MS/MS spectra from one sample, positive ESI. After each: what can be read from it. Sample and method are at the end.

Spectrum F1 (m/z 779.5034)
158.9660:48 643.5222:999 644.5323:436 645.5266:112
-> Ion formula probably C42H77KO8P+. Another ion of the same compound would help confirm this. Retention time: 10.3 min.

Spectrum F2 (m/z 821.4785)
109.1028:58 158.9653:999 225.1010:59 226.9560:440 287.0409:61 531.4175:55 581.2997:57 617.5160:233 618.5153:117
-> Ion formula probably C36H78NaO14P2+. What was isolated is the M+2 isotope of that ion. Retention time: 10.3 min.

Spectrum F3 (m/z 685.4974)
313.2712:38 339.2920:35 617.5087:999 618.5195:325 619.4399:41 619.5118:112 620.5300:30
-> Reads as siloxane background ion. A better scan would help confirm this. Retention time: 10.4 min.

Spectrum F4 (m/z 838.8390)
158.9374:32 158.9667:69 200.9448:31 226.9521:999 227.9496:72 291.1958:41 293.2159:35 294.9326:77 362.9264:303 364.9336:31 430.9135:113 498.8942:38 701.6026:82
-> Probably not a sample metabolite as such: salt cluster ion, C12H8O20F6Na11+. Retention time: 10.5 min.

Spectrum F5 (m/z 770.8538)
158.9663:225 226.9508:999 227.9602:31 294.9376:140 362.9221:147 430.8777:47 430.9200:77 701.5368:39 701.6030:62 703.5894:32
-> Probably not a sample metabolite as such: salt cluster ion, C11H7O18F6Na10+. Retention time: 10.6 min.

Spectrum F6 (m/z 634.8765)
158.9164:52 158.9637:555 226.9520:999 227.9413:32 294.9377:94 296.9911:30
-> Reads as inorganic or metal-containing ion. Retention time: 10.6 min.

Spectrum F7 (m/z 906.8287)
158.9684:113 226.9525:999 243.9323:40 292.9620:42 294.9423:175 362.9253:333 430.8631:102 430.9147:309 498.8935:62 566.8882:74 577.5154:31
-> Probably not a sample metabolite as such: salt cluster ion, C13H9O22F6Na12+. A better scan would help confirm this. Retention time: 10.7 min.

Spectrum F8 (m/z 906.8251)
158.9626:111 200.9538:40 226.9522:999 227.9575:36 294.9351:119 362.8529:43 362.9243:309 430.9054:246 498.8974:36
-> Probably not a sample metabolite as such: salt cluster ion, C13H9O22F6Na12+. A better scan would help confirm this. Retention time: 10.7 min.

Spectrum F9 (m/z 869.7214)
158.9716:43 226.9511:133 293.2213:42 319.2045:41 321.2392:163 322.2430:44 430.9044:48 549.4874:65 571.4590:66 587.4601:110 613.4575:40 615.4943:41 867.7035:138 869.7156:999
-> No annotation. Retention time: 10.8 min.

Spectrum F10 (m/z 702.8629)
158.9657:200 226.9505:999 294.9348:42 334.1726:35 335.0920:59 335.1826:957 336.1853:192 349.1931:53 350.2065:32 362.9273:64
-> Probably not a sample metabolite as such: salt cluster ion, C7H14O21P2Na9+. A better scan would help confirm this. Retention time: 11.0 min.

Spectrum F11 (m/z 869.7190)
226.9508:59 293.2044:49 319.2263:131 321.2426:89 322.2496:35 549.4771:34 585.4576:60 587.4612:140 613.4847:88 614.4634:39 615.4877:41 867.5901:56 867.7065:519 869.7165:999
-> Ion formula probably C50H97N2O9+. Another ion of the same compound would help confirm this. Retention time: 11.1 min.

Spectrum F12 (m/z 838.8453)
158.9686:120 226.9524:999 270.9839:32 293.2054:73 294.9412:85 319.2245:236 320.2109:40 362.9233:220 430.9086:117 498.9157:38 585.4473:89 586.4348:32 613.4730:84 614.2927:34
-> Probably not a sample metabolite as such: salt cluster ion, C12H8O20F6Na11+. Retention time: 11.1 min.

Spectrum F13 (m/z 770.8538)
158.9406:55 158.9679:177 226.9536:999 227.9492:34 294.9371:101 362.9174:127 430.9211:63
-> Probably not a sample metabolite as such: salt cluster ion, C11H7O18F6Na10+. Retention time: 11.2 min.

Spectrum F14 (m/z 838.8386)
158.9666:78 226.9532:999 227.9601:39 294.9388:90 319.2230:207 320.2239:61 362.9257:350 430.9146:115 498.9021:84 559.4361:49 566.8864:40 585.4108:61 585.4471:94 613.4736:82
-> Probably not a sample metabolite as such: salt cluster ion, C12H8O20F6Na11+. Retention time: 11.2 min.

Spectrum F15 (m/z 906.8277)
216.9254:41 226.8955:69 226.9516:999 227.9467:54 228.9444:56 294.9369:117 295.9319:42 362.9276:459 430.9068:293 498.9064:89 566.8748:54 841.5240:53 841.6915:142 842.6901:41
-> Probably not a sample metabolite as such: salt cluster ion, C13H9O22F6Na12+. A better scan would help confirm this. Retention time: 11.2 min.

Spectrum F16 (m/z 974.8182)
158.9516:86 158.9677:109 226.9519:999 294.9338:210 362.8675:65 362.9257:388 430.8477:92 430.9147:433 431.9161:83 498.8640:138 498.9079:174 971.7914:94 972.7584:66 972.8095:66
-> Probably not a sample metabolite as such: salt cluster ion, C14H14O28Na15+. Retention time: 11.3 min.

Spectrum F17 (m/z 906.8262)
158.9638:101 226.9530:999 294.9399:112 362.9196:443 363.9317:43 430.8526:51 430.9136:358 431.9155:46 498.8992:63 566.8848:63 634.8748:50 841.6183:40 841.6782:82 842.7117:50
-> Probably not a sample metabolite as such: salt cluster ion, C13H13O26Na14+. A better scan would help confirm this. Retention time: 11.3 min.

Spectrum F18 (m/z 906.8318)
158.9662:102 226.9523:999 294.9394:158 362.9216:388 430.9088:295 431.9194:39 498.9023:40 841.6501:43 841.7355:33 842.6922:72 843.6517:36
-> Probably not a sample metabolite as such: salt cluster ion, C13H13O26Na14+. A better scan would help confirm this. Retention time: 11.3 min.

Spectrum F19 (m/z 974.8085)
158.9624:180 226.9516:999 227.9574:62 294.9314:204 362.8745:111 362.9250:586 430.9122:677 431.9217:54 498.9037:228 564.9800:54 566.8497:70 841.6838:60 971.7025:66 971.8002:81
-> Ion formula probably C63H108NO6+. A better scan would help confirm this. Some main peaks are unassigned, so the spectrum may be mixed. Retention time: 11.4 min.

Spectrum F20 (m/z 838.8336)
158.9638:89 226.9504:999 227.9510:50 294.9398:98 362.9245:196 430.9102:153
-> Probably not a sample metabolite as such: salt cluster ion, C9H8O17F12P2Na7+. Retention time: 11.7 min.

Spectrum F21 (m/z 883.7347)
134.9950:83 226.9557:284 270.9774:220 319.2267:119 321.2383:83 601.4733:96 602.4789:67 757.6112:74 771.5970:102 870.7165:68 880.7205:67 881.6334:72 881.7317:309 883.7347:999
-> Unknown. Retention time: 11.8 min.

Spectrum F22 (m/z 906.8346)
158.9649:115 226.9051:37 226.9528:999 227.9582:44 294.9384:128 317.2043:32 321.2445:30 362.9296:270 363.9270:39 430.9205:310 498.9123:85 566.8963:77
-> Probably not a sample metabolite as such: salt cluster ion, C13H9O22F6Na12+. A better scan would help confirm this. Retention time: 11.9 min.

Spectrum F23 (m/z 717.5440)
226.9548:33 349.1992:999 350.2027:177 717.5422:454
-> C45H74NaO5+; most likely C45H74O5 as [M+Na]+. No structure assigned. Class: Steroids and steroid derivatives. Retention time: 11.9 min.
Structure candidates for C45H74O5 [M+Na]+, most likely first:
- CCCCCC(O)C=CC1C(O)CC(O)C1CC=CCC(=O)OC1CCC2(C)C(=CCC3C2CCC2(C)C(C(C)CCCC(C)C)CCC32)C1 0.45
- none of these 0.55

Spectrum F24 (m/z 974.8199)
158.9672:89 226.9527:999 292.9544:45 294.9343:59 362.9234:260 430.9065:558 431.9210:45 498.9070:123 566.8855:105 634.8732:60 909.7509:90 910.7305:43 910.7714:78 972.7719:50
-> Probably not a sample metabolite as such: salt cluster ion, C14H14O28Na15+. Retention time: 11.9 min.

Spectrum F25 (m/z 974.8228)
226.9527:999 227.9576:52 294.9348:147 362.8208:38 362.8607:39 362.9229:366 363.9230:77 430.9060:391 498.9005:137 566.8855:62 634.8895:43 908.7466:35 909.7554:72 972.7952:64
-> Ion formula probably C63H108NO6+. A better scan would help confirm this. Some main peaks are unassigned, so the spectrum may be mixed. Retention time: 12.0 min.

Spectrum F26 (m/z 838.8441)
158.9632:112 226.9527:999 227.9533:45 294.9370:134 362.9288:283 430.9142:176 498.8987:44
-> Probably not a sample metabolite as such: salt cluster ion, C12H8O20F6Na11+. Retention time: 12.1 min.

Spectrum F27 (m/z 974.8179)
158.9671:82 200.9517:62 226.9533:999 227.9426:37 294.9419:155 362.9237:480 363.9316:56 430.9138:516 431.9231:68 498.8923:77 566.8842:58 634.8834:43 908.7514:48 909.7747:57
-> Ion formula probably C63H108NO6+. A better scan would help confirm this. Some main peaks are unassigned, so the spectrum may be mixed. Retention time: 12.1 min.

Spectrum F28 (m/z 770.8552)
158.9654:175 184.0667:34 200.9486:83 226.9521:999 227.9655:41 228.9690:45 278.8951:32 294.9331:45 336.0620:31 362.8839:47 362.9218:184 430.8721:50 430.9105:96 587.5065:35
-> Probably not a sample metabolite as such: salt cluster ion, C11H7O18F6Na10+. A better scan would help confirm this. Retention time: 12.3 min.

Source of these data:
Source given for the study: animalia
Mass spectrometer: maXis
Preparation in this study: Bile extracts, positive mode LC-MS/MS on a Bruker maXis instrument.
Method: positive mode LC-MS/MS, maXis
Material: bile
Data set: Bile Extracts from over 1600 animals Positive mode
Keywords: Bile Acids, Animals, Bile Salts
